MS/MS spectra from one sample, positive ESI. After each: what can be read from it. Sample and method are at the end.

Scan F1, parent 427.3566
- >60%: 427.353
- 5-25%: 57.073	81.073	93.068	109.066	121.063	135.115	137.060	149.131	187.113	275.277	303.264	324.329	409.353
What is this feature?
Formula: undetermined. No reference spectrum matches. Elutes at 592 s.

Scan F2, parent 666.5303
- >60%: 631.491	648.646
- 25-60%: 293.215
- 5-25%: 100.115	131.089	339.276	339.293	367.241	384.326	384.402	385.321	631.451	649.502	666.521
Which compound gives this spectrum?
Ion formula C39H72NO7+; adduct and structure open. Estimated probability 0.94. Elutes at 592 s.
Fragment ions: 649.502 = C39H69O7+; 631.491 = C39H67O6+; 339.293 = C24H37N+•; 293.215 = C21H27N+•

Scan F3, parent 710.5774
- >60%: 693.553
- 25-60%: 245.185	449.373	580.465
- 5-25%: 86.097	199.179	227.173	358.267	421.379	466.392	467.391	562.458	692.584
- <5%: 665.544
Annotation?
Best ion formula, uncertain: C39H76N5O6+. Estimated probability 0.65. Elutes at 592 s.
Fragment ions: 693.553 = C39H73N4O6+; 580.465 = C33H62N3O5+; 466.392 = C28H52NO4+; 421.379 = C26H49N2O2+; 245.185 = C12H25N2O3+; 86.097 = C5H12N+

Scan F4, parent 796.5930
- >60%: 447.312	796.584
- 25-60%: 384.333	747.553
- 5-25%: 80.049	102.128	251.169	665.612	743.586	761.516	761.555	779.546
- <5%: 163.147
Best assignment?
Precursor loses H2O + NH3 to 761.555. Low-mass fragments fit 102.128 C6H16N+. Formula: undetermined. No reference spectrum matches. Elutes at 592 s.

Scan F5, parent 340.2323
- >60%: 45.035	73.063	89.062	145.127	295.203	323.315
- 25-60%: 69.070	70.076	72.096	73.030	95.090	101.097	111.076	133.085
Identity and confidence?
Best ion formula, uncertain: C15H34NO7+. A better scan would help confirm this. Elutes at 593 s.

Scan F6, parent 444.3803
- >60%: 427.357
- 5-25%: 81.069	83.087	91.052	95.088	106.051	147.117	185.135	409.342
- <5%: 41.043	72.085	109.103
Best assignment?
Precursor loses H2O + NH3 to 409.342. Low-mass fragments fit 147.117 C11H15+, 106.051 C3H8NO3+. Formula: undetermined. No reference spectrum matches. Elutes at 593 s.

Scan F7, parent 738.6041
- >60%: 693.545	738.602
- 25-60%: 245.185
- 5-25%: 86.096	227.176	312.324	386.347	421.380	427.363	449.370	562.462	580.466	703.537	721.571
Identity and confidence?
Precursor loses C2H7N to 693.545. Low-mass fragments fit 86.096 C5H12N+. Formula: undetermined. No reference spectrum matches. Elutes at 593 s.

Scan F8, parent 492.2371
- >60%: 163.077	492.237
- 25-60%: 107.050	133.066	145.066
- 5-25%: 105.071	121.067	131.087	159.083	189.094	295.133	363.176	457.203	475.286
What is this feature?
Ion formula C29H34NO6+; adduct and structure open. Estimated probability 0.99. Elutes at 593 s.
Fragment ions: 492.237 = C29H34NO6+ (precursor); 457.203 = C29H29O5+; 363.176 = C27H23O+; 295.133 = C19H19O3+; 145.066 = C10H9O+; 133.066 = C9H9O+; 131.087 = C10H11+; 107.050 = C7H7O+; 105.071 = C8H9+

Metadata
Source given for the study: unidentified soil organisms
Acquired on: TripleTOF 5600
Method: positive mode, TripleTOF 5600
Material: soil
Study: Nitrogen deposition soil samples
Repository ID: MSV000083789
